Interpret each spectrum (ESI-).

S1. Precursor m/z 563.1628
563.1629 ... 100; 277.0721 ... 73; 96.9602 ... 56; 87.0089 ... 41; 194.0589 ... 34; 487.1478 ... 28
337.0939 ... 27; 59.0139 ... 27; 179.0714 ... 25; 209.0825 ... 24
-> Tentative composition C23H31O16-. Estimated probability 0.83. Collision energy 27.5.

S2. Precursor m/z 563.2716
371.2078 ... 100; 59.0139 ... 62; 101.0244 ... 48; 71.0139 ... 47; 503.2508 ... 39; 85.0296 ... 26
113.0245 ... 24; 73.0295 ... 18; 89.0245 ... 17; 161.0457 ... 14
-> Losses from the precursor: C2H4O2 to 503.2508. [M+CH3COO]- of C24H40O11; a weak lead is CC1=C(CCC(C)OC2OC(COC3OCC(O)C(O)C3O)C(O)C(O)C2O)C(C)(C)CC(=O)C1 or something close to it. Estimated probability 0.56. Collision energy 27.5.
Structure candidates for C24H40O11 [M+CH3COO]-, most likely first: 11% CC1=C(CCC(C)OC2OC(COC3OCC(O)C(O)C3O)C(O)C(O)C2O)C(C)(C)CC(=O)C1; 89% other

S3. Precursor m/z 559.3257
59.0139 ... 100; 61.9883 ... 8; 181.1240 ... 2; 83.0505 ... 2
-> [M-H]- of C32H48O8; a weak lead is Dihydrocucurbitacin b, CC(=O)OC(C)(C)CCC(=O)C(C)(O)C1C(O)CC2(C)C3CC=C4C(CC(O)C(=O)C4(C)C)C3(C)C(=O)CC12C or something close to it. Estimated probability 0.55. Collision energy 27.5.
Structure candidates for C32H48O8 [M-H]-, most likely first: 43% Dihydrocucurbitacin b, CC(=O)OC(C)(C)CCC(=O)C(C)(O)C1C(O)CC2(C)C3CC=C4C(CC(O)C(=O)C4(C)C)C3(C)C(=O)CC12C; 5% Cucurbitacin c, CC(=O)OC(C)(C)C=CC(=O)C(C)(O)C1C(O)CC2(C)C3CC=C4C(CCC(O)C4(C)C)C3(CO)C(=O)CC12C; 52% other

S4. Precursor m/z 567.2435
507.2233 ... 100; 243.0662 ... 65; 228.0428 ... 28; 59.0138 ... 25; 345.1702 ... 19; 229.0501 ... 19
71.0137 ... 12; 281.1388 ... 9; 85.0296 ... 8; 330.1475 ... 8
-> Losses from the precursor: C2H4O2 to 507.2233. Tentative composition C28H39O12-. Estimated probability 0.57. Collision energy 27.5.

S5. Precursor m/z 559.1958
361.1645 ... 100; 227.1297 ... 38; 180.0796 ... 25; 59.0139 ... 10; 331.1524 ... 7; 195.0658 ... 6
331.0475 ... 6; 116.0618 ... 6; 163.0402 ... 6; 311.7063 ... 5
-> Tentative composition C26H36ClO11-. Estimated probability 0.79. Collision energy 27.5.
Structure candidates for C26H36O11 [M+Cl]-, most likely first: 25% Secoisolariciresinol monoglucoside, COc1cc(CC(CO)C(COC2OC(CO)C(O)C(O)C2O)Cc2ccc(O)c(OC)c2)ccc1O; 4% COc1cc(CC(CO)C(CO)Cc2ccc(OC3OC(CO)C(O)C(O)C3O)c(OC)c2)ccc1O; 71% other

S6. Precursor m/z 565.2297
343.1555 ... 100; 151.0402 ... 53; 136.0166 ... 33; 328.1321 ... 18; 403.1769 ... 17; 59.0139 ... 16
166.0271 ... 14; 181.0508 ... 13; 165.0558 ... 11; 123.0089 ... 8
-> Losses from the precursor: C6H10O5 to 403.1769. Likely formula C26H34O10 ([M+CH3COO]-, ion C28H37O12-). Estimated probability 0.88. Collision energy 27.5.

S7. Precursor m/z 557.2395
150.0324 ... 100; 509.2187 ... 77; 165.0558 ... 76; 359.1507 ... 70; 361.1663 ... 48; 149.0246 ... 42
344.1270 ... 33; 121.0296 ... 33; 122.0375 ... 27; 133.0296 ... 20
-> [M-H]- of C30H38O10; a weak lead is COc1cc(CC(CO)C(CO)Cc2ccc(OC(CO)C(O)c3ccc(O)c(OC)c3)c(OC)c2)ccc1O or something close to it. Estimated probability 0.51. Collision energy 27.5.
Structure candidates for C30H38O10 [M-H]-, most likely first: 28% COc1cc(CC(CO)C(CO)Cc2ccc(OC(CO)C(O)c3ccc(O)c(OC)c3)c(OC)c2)ccc1O; 72% other

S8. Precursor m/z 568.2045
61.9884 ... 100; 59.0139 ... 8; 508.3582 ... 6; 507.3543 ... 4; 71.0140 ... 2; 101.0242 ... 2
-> By mass alone: 59.0139 C2H3O2-. Formula candidates: C26H34NO13- (83% of fragment height). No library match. Collision energy 27.5.

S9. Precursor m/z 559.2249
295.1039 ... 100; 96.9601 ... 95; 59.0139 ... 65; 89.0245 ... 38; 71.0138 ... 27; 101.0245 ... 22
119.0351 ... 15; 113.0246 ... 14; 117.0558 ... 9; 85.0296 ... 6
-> By mass alone: 89.0245 C3H5O3-, 71.0138 C3H3O2-, 59.0139 C2H3O2-. Possible markers: 89.0245 (lactate). No confident formula. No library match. Collision energy 27.5.

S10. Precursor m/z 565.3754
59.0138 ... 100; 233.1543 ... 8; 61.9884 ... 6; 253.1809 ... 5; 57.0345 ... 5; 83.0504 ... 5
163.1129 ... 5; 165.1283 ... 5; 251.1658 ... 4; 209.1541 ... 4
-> Tentative composition C32H53O8-. Estimated probability 0.65. Collision energy 27.5.

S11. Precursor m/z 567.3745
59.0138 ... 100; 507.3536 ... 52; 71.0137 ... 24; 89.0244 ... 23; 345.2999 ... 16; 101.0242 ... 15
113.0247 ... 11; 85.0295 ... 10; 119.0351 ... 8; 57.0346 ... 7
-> Losses from the precursor: C2H4O2 to 507.3536. Tentative composition C28H55O11-. Estimated probability 0.82. Collision energy 27.5.

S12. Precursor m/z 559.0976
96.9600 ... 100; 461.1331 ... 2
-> Reads as inorganic or metal-containing ion. Estimated probability 0.65. Collision energy 27.5.

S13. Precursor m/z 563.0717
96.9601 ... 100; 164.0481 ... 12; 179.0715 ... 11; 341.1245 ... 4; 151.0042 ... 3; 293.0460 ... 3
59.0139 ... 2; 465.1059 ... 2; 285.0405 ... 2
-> Reads as inorganic or metal-containing ion. Estimated probability 0.80. Collision energy 27.5.

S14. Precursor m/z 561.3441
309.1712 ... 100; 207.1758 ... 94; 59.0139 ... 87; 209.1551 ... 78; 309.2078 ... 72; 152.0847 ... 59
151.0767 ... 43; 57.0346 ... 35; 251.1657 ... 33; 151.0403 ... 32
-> Tentative composition C32H49O8-. Estimated probability 0.82. Collision energy 27.5.

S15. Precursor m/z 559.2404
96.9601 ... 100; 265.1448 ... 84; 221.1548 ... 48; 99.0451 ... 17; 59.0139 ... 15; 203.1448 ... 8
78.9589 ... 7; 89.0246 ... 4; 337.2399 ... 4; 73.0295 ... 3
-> Likely formula C26H40O13 ([M-H]-, ion C26H39O13-). Estimated probability 0.89. Collision energy 27.5.

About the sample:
Organism listed for the study: Illicium henryi
Instrument: Q Exactive
Project: Reference metabolome of Illicium henryi, several tissues, redundant spectra removed
